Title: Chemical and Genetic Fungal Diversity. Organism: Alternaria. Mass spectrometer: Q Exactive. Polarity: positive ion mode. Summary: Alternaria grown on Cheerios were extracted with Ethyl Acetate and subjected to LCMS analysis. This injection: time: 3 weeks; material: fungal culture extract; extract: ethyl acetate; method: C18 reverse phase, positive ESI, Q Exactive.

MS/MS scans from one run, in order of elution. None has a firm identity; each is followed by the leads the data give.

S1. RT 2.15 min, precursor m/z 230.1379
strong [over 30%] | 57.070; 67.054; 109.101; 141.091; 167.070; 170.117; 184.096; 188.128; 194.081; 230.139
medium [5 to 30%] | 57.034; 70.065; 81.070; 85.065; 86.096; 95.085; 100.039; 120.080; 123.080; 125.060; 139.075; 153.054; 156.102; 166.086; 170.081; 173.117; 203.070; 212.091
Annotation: Likely formula C11H19NO4 ([M+H]+, ion C11H20NO4+).
Annotated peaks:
  m/z 57.034 C3H5O+
  m/z 57.070 C4H9+
  m/z 67.054 C5H7+
  m/z 70.065 C4H8N+
  m/z 81.070 C6H9+
  m/z 85.065 C5H9O+
  m/z 86.096 C5H12N+
  m/z 95.085 C7H11+
  m/z 100.039 C4H6NO2+
  m/z 109.101 C8H13+
  m/z 120.080 C8H10N+
  m/z 123.080 C8H11O+
  m/z 125.060 C7H9O2+
  m/z 139.075 C8H11O2+ (C3H9NO2 lost)
  m/z 141.091 C8H13O2+ (C3H7NO2 lost)
  m/z 153.054 C8H9O3+ (C3H11NO lost)
  m/z 156.102 C8H14NO2+ (C3H6O2 lost)
  m/z 166.086 C9H12NO2+ (C2H8O2 lost)
  m/z 167.070 C9H11O3+ (C2H9NO lost)
  m/z 170.081 C8H12NO3+ (C3H8O lost)
  m/z 170.117 C9H16NO2+ (C2H4O2 lost)
  m/z 173.117 C9H17O3+ (C2H3NO lost)
  m/z 184.096 C9H14NO3+ (C2H6O lost)
  m/z 188.128 C9H18NO3+ (C2H2O lost)
  m/z 230.139 precursor

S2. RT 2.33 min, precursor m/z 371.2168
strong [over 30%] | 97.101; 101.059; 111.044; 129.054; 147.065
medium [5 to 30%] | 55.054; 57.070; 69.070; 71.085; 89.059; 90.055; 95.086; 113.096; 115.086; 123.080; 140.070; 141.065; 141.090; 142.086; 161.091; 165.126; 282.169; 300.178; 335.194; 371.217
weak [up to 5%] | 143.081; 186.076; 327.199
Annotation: Candidate ion formulas, none certain: C18H31N2O6+ (92% of fragment height). If right, neutral C18H30N2O6, [M+H]+. Assuming C18H31N2O6+: fragment formulas: 282.169 C15H24NO4+, 186.076 C8H12NO4+, 165.126 C11H17O+, 161.091 C6H13N2O3+, 147.065 C6H11O4+, 143.081 C6H11N2O2+, 142.086 C7H12NO2+, 141.090 C8H13O2+, 141.065 C6H9N2O2+, 140.070 C7H10NO2+, 129.054 C6H9O3+, 123.080 C8H11O+, 115.086 C5H11N2O+, 113.096 C7H13O+, 111.044 C6H7O2+, 101.059 C5H9O2+, 97.101 C7H13+, 95.086 C7H11+, 90.055 C3H8NO2+, 89.059 C4H9O2+, 71.085 C5H11+, 69.070 C5H9+, 57.070 C4H9+, 55.054 C4H7+.

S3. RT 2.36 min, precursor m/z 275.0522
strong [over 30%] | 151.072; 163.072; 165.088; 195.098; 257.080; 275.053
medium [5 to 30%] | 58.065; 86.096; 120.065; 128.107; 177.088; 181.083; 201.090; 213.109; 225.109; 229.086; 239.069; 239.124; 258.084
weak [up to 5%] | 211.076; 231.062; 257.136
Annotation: Low-mass fragments fit 120.065 C4H10NO3+, 58.065 C3H8N+.

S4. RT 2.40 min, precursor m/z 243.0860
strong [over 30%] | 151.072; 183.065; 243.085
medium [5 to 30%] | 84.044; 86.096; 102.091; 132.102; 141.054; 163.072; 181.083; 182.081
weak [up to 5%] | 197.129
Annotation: Tentative composition C11H15O6+.
Annotated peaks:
  m/z 141.054 C7H9O3+
  m/z 183.065 C9H11O4+ (C2H4O2 lost)
  m/z 243.085 precursor

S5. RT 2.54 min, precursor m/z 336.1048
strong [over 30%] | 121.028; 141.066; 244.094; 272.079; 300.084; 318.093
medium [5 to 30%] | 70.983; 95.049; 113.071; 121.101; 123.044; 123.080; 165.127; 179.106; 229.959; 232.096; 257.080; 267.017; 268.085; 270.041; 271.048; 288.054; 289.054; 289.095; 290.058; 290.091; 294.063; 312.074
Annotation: Losses from the precursor: 2 H2O to 300.084. Low-mass fragments fit 141.066 C6H9N2O2+, 123.080 C8H11O+, 123.044 C7H7O2+, 113.071 C5H9N2O+, 95.049 C6H7O+.

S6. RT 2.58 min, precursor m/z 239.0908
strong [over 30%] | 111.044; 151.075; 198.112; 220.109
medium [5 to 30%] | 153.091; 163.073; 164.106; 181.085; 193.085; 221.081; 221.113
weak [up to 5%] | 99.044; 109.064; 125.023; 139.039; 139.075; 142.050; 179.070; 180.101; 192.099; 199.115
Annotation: Likely formula C12H14O5 ([M+H]+, ion C12H15O5+).

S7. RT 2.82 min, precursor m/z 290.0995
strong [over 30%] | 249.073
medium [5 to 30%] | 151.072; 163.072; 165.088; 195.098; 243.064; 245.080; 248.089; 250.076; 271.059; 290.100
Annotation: Tentative composition C13H17NNaO5+. Another ion of the same compound would help confirm this.
Annotated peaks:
  m/z 151.072 C7H12NaO2+
  m/z 163.072 C8H12NaO2+
  m/z 165.088 C8H14NaO2+
  m/z 248.089 C11H15NNaO4+ (C2H2O lost)
  m/z 249.073 C11H14NaO5+ (C2H3N lost)
  m/z 290.100 precursor

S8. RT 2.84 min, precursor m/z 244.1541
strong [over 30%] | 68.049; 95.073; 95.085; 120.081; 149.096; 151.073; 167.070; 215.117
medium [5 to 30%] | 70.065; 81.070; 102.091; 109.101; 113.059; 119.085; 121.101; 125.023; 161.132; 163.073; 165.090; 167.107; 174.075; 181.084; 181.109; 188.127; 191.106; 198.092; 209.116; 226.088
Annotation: Tentative composition C12H22NO4+.
Annotated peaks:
  m/z 81.070 C6H9+
  m/z 95.085 C7H11+
  m/z 109.101 C8H13+
  m/z 113.059 C6H9O2+
  m/z 119.085 C9H11+
  m/z 125.023 C6H5O3+
  m/z 149.096 C10H13O+ (C2H9NO3 lost)
  m/z 165.090 C10H13O2+ (C2H9NO2 lost)
  m/z 167.070 C9H11O3+ (C3H11NO lost)
  m/z 167.107 C10H15O2+ (C2H7NO2 lost)
  m/z 174.075 C7H12NO4+ (C5H10 lost)
  m/z 181.109 C10H15NO2+•
  m/z 188.127 C9H18NO3+ (C3H4O lost)
  m/z 191.106 C12H15O2+ (2 H2O + NH3 lost)
  m/z 209.116 C12H17O3+ (H2O + NH3 lost)

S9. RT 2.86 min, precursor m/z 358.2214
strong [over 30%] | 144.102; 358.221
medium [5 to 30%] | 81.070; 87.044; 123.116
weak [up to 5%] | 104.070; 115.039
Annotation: Likely formula C18H31NO6 ([M+H]+, ion C18H32NO6+).
Annotated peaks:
  m/z 81.070 C6H9+
  m/z 87.044 C4H7O2+
  m/z 104.070 C4H10NO2+
  m/z 115.039 C5H7O3+
  m/z 123.116 C9H15+
  m/z 144.102 C7H14NO2+
  m/z 358.221 precursor

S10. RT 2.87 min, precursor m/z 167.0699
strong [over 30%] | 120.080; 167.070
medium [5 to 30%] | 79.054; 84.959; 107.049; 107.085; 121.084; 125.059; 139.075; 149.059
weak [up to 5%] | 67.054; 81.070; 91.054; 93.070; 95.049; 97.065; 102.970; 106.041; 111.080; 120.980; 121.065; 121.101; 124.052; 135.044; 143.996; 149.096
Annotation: Losses from the precursor: H2O to 149.059, CO to 139.075, C2H2O to 125.059, C2H4O2 to 107.049. Low-mass fragments fit 125.059 C7H9O2+, 121.065 C8H9O+, 111.080 C7H11O+, 107.085 C8H11+, 107.049 C7H7O+, 97.065 C6H9O+, 93.070 C7H9+, 91.054 C7H7+, 81.070 C6H9+, 79.054 C6H7+.

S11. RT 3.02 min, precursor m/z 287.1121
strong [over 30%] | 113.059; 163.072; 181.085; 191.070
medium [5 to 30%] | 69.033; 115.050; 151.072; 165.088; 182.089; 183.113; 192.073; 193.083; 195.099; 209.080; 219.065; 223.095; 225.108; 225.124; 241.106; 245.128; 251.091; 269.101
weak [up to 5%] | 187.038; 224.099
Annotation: Likely formula C13H18O7 ([M+H]+, ion C13H19O7+).
Annotated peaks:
  m/z 69.033 C4H5O+
  m/z 113.059 C6H9O2+
  m/z 181.085 C10H13O3+
  m/z 187.038 C11H7O3+
  m/z 191.070 C11H11O3+ (C2H8O4 lost)
  m/z 209.080 C11H13O4+ (C2H6O3 lost)
  m/z 219.065 C12H11O4+ (CH8O3 lost)
  m/z 223.095 C12H15O4+ (CH2O2 + H2O lost)
  m/z 241.106 C12H17O5+ (CH2O2 lost)
  m/z 251.091 C13H15O5+ (2 H2O lost)
  m/z 269.101 C13H17O6+ (H2O lost)

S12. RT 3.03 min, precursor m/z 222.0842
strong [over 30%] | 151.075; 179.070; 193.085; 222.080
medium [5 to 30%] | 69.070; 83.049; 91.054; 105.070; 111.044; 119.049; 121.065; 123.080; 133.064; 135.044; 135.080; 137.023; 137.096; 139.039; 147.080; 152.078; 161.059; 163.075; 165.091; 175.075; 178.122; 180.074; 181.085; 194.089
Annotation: Ion formula C12H13O4+; adduct and structure open. What was isolated is the M+1 isotope of that ion.

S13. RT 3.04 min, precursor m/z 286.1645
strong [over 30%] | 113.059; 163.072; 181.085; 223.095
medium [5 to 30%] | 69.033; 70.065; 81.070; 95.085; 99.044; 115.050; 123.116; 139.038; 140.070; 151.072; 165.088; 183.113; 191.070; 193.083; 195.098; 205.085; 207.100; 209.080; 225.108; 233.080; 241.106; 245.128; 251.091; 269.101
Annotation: Likely formula C14H20O5 ([M+NH4]+, ion C14H24NO5+).
Annotated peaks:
  m/z 69.033 C4H5O+
  m/z 81.070 C6H9+
  m/z 95.085 C7H11+
  m/z 99.044 C5H7O2+
  m/z 113.059 C6H9O2+
  m/z 123.116 C9H15+
  m/z 139.038 C7H7O3+
  m/z 181.085 C10H13O3+
  m/z 191.070 C11H11O3+ (C3H13NO2 lost)
  m/z 205.085 C12H13O3+ (C2H11NO2 lost)
  m/z 207.100 C12H15O3+ (C2H9NO2 lost)
  m/z 209.080 C11H13O4+ (C3H11NO lost)
  m/z 223.095 C12H15O4+ (C2H9NO lost)
  m/z 241.106 C12H17O5+ (C2H7N lost)

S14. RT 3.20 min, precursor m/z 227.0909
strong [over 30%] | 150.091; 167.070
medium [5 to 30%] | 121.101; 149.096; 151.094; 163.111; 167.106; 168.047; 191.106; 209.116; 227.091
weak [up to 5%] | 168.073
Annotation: Likely formula C11H14O5 ([M+H]+, ion C11H15O5+).
Annotated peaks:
  m/z 149.096 C10H13O+ (CH2O4 lost)
  m/z 167.070 C9H11O3+ (C2H4O2 lost)
  m/z 227.091 precursor

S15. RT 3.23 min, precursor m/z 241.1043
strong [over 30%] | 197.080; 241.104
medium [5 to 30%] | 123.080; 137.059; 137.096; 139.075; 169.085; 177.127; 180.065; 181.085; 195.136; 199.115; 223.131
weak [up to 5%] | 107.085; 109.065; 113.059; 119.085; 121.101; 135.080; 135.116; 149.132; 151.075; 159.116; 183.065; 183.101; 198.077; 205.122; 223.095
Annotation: Ion formula C10H18NaO5+; adduct and structure open. Another ion of the same compound would help confirm this.

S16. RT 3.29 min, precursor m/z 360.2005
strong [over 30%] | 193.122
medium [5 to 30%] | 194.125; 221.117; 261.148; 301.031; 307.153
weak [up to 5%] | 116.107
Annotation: Likely formula C17H26O7 ([M+NH4]+, ion C17H30NO7+).
Annotated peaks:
  m/z 193.122 C12H17O2+
  m/z 261.148 C16H21O3+ (CH9NO4 lost)
  m/z 307.153 C17H23O5+ (2 H2O + NH3 lost)

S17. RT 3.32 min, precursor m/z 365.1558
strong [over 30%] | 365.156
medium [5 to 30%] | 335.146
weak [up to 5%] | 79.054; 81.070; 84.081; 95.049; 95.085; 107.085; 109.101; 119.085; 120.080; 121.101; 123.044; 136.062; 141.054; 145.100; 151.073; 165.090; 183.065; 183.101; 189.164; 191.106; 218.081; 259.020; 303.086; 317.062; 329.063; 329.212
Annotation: Losses from the precursor: CH2O to 335.146. Low-mass fragments fit 145.100 C11H13+, 141.054 C7H9O3+, 136.062 C5H6N5+, 123.044 C7H7O2+, 120.080 C8H10N+, 119.085 C9H11+, 109.101 C8H13+, 107.085 C8H11+, 95.085 C7H11+, 95.049 C6H7O+, 84.081 C5H10N+, 81.070 C6H9+, 79.054 C6H7+. Possible markers: 136.062 (protonated adenine), 120.080 (phenylalanine immonium).

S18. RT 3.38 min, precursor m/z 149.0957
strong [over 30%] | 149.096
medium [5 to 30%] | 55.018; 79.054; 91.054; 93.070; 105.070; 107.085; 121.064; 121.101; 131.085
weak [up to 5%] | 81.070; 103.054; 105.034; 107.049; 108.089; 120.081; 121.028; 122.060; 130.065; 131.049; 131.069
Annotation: Losses from the precursor: H2O to 131.085, C2H4 to 121.064, C2H2O to 107.085, C3H6 to 107.049. Candidate ion formulas, none certain: C10H13O+ (77% of fragment height). Assuming C10H13O+: fragments: 131.085 C10H11+, 121.064 C8H9O+, 107.085 C8H11+, 107.049 C7H7O+, 105.070 C8H9+, 105.034 C7H5O+, 103.054 C8H7+, 93.070 C7H9+, 91.054 C7H7+, 81.070 C6H9+, 79.054 C6H7+, 55.018 C3H3O+.

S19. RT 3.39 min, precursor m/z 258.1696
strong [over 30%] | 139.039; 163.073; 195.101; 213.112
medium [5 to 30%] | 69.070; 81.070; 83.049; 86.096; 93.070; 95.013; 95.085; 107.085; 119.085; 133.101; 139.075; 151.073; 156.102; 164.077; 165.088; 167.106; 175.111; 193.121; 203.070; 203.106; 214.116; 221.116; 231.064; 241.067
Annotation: Tentative composition C13H24NO4+.
Annotated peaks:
  m/z 69.070 C5H9+
  m/z 81.070 C6H9+
  m/z 83.049 C5H7O+
  m/z 93.070 C7H9+
  m/z 95.013 C5H3O2+
  m/z 95.085 C7H11+
  m/z 107.085 C8H11+
  m/z 119.085 C9H11+
  m/z 133.101 C10H13+
  m/z 139.039 C7H7O3+
  m/z 139.075 C8H11O2+
  m/z 156.102 C8H14NO2+
  m/z 167.106 C10H15O2+ (C3H9NO2 lost)
  m/z 175.111 C12H15O+ (CH9NO3 lost)
  m/z 193.121 C12H17O2+ (CH7NO2 lost)
  m/z 195.101 C11H15O3+ (C2H9NO lost)
  m/z 213.112 C11H17O4+ (C2H7N lost)
